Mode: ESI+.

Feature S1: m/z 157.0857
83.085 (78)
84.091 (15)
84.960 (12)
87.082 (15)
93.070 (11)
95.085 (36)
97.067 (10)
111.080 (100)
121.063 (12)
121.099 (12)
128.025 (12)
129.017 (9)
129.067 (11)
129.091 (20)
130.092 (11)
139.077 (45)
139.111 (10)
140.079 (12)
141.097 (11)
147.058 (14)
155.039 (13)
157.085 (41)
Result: The ion is C8H13O3+. This scan alone may not settle the call. Retention time: 3.1 min.
Ranked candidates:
  Suberic acid, O=C(O)CCCCCCC(=O)O as [M+H-H2O]+ (12%)
  3,3,5-trimethyloxane-2,6-dione, CC1CC(C)(C)C(=O)OC1=O as [M+H]+ (6%)
  3,3,5,5-tetramethyloxolane-2,4-dione, CC1(C)OC(=O)C(C)(C)C1=O as [M+H]+ (4%)
  something else (78%)
Peak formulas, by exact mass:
  83.085: C6H11+ (loss of C2H2O3)
  93.070: C7H9+ (loss of CH2O2 + H2O)
  95.085: C7H11+ (loss of CH2O3)
  111.080: C7H11O+ (loss of CH2O2)
  129.091: C7H13O2+ (loss of CO)
  157.085: precursor

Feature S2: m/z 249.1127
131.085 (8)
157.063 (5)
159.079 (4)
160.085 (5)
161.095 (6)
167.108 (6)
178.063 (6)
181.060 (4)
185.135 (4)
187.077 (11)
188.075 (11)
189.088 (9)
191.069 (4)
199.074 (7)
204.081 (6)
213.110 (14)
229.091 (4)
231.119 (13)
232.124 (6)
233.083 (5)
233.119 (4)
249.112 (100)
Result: Tentative composition C14H17O4+. This scan alone may not settle the call. Retention time: 3.1 min.

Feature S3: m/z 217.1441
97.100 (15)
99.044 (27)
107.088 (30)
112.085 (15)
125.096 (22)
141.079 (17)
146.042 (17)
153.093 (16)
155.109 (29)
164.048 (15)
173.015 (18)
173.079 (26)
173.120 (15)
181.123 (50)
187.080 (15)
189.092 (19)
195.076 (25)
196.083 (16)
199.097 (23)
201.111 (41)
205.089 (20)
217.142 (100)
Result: Tentative composition C11H21O4+. Some main peaks are unassigned, so the spectrum may be mixed. Retention time: 3.1 min.

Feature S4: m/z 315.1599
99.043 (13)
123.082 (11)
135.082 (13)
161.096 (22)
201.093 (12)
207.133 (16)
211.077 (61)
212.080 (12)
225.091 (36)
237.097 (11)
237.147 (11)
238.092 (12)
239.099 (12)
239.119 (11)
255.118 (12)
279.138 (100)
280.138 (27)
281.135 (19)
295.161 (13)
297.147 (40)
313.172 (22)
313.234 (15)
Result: Ion C19H23O4+, likely [M+H]+ of C19H22O4; structure open. Retention time: 3.1 min.

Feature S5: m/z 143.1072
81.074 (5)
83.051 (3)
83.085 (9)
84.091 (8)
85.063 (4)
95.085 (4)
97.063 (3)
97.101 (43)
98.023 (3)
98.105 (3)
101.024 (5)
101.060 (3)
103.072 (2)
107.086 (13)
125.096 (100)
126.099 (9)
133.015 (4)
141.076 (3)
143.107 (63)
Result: Ion C8H15O2+, likely [M+H]+ of C8H14O2; structure open. This scan alone may not settle the call. Retention time: 3.1 min.
Ranked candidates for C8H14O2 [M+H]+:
  gamma-Octanolactone, CCCCC1CCC(=O)O1 (9%)
  3,6-Octanedione, CCC(=O)CCC(=O)CC (4%)
  6-methylheptane-2,5-dione, CC(=O)CCC(=O)C(C)C (3%)
  3-methylheptane-2,6-dione, CC(=O)CCC(C)C(C)=O (3%)
  2,5-Octanedione, CCCC(=O)CCC(C)=O (3%)
  something else (78%)
Peak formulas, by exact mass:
  83.085: C6H11+ (loss of C2H4O2)
  97.101: C7H13+ (loss of CH2O2)
  107.086: C8H11+ (loss of 2 H2O)
  125.096: C8H13O+ (loss of H2O)
  143.107: precursor

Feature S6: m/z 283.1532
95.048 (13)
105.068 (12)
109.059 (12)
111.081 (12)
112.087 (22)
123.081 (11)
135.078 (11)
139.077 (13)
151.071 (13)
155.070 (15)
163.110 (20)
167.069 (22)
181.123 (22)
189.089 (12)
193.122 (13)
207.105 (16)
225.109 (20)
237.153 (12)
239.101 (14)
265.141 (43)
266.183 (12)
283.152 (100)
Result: The ion is C15H23O5+. This scan alone may not settle the call. Retention time: 3.2 min.

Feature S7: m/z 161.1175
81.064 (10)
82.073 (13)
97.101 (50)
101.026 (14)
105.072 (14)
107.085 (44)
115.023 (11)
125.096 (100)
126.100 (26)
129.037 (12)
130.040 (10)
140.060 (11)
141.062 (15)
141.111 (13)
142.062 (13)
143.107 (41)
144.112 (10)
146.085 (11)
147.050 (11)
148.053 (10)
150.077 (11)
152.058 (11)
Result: Ion C8H17O3+, likely [M+H]+ of C8H16O3; structure open. Retention time: 3.2 min.
Ranked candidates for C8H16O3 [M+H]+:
  2,5-dihydroxy-2-methylheptan-3-one, CCC(O)CC(=O)C(C)(C)O (10%)
  1,2-dihydroxy-5-methylheptan-4-one, CCC(C)C(=O)CC(O)CO (5%)
  3-Hydroxyoctanoic acid, CCCCCC(O)CC(=O)O (5%)
  something else (80%)
Peak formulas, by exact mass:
  97.101: C7H13+ (loss of CH2O2 + H2O)
  107.085: C8H11+ (loss of 3 H2O)
  125.096: C8H13O+ (loss of 2 H2O)
  143.107: C8H15O2+ (loss of H2O)

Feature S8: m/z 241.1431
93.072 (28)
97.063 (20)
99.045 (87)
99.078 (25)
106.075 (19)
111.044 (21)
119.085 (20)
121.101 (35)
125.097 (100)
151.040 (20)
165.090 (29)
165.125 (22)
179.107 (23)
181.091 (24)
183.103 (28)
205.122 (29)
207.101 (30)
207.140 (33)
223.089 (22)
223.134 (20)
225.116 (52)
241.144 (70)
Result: Tentative composition C13H21O4+. Retention time: 3.2 min.

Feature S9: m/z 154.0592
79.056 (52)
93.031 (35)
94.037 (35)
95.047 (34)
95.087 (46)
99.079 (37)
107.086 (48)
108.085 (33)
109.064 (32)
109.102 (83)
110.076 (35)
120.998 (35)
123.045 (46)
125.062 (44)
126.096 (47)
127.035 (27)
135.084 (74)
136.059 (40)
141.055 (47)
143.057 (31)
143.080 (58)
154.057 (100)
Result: Precursor loses C2H4O2 to 94.037. No confident formula. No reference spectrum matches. Retention time: 3.2 min.

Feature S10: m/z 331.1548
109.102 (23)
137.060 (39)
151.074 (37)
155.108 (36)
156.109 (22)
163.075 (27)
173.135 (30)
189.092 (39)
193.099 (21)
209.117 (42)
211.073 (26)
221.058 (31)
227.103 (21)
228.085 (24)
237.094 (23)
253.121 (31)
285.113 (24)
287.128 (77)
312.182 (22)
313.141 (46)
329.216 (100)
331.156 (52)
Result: Ion C19H23O5+, likely [M+H]+ of C19H22O5; structure open. Retention time: 3.2 min.

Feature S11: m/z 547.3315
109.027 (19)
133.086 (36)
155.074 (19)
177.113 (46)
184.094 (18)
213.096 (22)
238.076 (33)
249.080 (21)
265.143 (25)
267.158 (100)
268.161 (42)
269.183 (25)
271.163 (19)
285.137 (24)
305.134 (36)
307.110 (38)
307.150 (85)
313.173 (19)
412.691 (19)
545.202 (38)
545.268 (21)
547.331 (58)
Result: Tentative composition C24H51O13+. This scan alone may not settle the call. Some main peaks are unassigned, so the spectrum may be mixed. Retention time: 3.2 min.

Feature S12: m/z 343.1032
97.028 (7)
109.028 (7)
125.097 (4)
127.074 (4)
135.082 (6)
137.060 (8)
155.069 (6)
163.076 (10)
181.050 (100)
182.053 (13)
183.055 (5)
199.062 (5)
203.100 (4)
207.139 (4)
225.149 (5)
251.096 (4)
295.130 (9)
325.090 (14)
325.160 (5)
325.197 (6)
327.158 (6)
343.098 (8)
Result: Ion C15H19O9+, likely [M+H]+ of C15H18O9; structure open. Retention time: 3.2 min.
Peak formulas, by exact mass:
  97.028: C5H5O2+
  109.028: C6H5O2+
  125.097: C8H13O+
  137.060: C8H9O2+
  163.076: C10H11O2+
  181.050: C9H9O4+
  325.090: C15H17O8+ (loss of H2O)

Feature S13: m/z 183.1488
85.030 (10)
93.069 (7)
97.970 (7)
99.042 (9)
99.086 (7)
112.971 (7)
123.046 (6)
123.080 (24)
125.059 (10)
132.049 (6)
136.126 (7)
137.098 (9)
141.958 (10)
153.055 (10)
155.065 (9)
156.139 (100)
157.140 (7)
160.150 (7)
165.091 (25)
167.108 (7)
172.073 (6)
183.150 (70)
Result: Ion C10H19N2O+, likely [M+H]+ of C10H18N2O; structure open. This scan alone may not settle the call. Retention time: 3.2 min.
Peak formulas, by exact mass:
  93.069: C7H9+ (loss of C3H10N2O)
  123.080: C8H11O+ (loss of C2H8N2)
  156.139: C9H18NO+ (loss of HCN)
  183.150: precursor

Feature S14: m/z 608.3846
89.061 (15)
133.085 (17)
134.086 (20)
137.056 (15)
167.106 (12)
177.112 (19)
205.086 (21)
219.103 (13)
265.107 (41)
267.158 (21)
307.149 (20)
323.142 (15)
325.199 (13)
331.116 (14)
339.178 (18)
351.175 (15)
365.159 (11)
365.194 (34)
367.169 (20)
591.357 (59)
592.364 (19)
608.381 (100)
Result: [M+NH4]+ of C26H54O14; best candidate, uncertain: HO-PEG13-OH, OCCOCCOCCOCCOCCOCCOCCOCCOCCOCCOCCOCCOCCO. Retention time: 3.3 min.

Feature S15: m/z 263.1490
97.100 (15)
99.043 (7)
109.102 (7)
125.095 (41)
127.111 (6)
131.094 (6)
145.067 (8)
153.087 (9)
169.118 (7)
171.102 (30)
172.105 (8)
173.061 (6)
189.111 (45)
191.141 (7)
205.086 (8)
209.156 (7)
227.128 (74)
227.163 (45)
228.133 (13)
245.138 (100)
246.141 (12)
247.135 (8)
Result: A weak lead: MG 9:1;O2, C12H22O6, [M+H]+. This scan alone may not settle the call. Retention time: 3.3 min.
Peak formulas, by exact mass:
  97.100: C7H13+
  99.043: C5H7O2+
  109.102: C8H13+
  125.095: C8H13O+
  127.111: C8H15O+
  171.102: C9H15O3+ (loss of C3H8O3)
  227.128: C12H19O4+ (loss of 2 H2O)
  245.138: C12H21O5+ (loss of H2O)

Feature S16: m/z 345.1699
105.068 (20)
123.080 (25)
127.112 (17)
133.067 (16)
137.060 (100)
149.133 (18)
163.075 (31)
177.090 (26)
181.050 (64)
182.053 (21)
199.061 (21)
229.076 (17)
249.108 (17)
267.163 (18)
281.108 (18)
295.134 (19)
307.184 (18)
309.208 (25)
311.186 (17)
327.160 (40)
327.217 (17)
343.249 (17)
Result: Ion C20H25O5+, likely [M+H]+ of C20H24O5; structure open. Retention time: 3.3 min.

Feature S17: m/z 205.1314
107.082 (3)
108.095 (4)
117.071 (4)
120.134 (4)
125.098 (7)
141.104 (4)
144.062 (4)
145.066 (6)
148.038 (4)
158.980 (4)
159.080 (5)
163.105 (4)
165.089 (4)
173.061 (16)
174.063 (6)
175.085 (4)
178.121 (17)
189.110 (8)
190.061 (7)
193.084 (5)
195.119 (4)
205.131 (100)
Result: The ion is C10H18N2NaO+. Another ion of the same compound would help confirm this. Retention time: 3.4 min.

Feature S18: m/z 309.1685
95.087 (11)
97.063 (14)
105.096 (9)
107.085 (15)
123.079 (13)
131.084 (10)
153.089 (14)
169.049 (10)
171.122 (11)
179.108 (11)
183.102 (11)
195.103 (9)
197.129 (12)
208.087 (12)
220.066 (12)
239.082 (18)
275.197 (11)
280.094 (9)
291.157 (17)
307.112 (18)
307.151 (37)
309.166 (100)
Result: Tentative composition C15H26NaO5+. This scan alone may not settle the call. Retention time: 3.4 min.

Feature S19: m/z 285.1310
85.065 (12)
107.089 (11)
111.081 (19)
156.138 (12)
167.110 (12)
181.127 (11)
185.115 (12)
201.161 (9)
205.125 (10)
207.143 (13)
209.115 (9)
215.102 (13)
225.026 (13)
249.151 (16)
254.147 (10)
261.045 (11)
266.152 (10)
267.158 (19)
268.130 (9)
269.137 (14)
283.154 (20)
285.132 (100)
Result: The ion is C12H22NaO6+. Another ion of the same compound would help confirm this. Retention time: 3.4 min.

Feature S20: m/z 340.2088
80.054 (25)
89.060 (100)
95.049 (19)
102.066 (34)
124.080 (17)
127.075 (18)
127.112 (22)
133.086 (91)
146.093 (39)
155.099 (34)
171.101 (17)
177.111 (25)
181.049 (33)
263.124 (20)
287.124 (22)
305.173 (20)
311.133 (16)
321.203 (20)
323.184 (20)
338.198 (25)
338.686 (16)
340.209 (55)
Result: Low-mass fragments fit 89.060 C4H9O2+. Possible markers: 89.060 (polyethylene glycol unit). No confident formula. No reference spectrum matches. Retention time: 3.4 min.

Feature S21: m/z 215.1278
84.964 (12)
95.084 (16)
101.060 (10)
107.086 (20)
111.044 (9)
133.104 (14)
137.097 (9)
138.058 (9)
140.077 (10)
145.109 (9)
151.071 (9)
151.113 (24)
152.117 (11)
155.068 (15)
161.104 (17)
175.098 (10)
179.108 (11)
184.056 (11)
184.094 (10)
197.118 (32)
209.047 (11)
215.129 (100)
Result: Tentative composition C11H19O4+. Retention time: 3.4 min.

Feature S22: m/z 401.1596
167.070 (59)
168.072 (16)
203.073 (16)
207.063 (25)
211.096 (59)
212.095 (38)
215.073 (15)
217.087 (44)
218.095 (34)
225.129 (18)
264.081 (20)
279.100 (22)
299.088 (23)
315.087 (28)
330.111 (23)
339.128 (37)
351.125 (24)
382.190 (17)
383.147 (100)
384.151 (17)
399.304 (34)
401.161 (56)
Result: Ion C22H25O7+, likely [M+H]+ of C22H24O7; structure open. Retention time: 3.4 min.
Peak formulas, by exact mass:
  167.070: C9H11O3+
  211.096: C11H15O4+
  217.087: C13H13O3+
  218.095: C13H14O3+•
  225.129: C16H17O+
  279.100: C18H15O3+
  315.087: C17H15O6+ (loss of C5H10O)
  330.111: C18H18O6+•
  351.125: C21H19O5+ (loss of CH6O2)
  383.147: C22H23O6+ (loss of H2O)
  401.161: precursor

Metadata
Listed for the study as a whole: Homo sapiens, environmental samples
Instrument: maXis
Preparation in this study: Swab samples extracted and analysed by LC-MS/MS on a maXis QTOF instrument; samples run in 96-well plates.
Material: house floor surface
Project: Amazon skin and environmental samples
